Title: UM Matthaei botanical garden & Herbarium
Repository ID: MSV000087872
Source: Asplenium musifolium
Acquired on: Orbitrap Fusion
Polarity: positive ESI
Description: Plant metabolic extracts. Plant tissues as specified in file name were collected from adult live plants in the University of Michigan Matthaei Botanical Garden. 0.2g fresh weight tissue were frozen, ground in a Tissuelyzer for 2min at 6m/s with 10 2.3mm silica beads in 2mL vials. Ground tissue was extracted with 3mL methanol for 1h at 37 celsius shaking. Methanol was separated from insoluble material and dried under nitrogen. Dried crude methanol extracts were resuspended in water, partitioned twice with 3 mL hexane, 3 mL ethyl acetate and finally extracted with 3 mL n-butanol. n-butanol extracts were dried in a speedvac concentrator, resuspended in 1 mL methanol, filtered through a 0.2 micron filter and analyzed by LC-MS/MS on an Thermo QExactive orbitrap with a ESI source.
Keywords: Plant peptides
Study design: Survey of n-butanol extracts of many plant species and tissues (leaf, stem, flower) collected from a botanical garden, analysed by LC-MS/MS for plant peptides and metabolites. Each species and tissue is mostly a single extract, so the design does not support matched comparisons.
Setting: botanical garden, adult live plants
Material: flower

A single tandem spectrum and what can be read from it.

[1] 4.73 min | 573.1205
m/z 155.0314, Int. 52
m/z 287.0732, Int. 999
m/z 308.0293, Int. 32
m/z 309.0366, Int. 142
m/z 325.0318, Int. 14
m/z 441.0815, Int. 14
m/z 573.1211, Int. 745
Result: Likely formula C25H26O14 ([M+Na]+, ion C25H26NaO14+).
Annotated peaks: 155.0314 = C5H8NaO4+ | 287.0732 = C10H16NaO8+ | 309.0366 = C15H10NaO6+ | 573.1211 = C25H26NaO14+ precursor
Structure candidates for C25H26O14 [M+Na]+, most likely first: O=c1c(OC2OC(CO)C(O)C2OC2OCC(O)C(O)C2O)c(-c2ccc(O)cc2)oc2cc(O)cc(O)c12 (12%) | something else (88%)
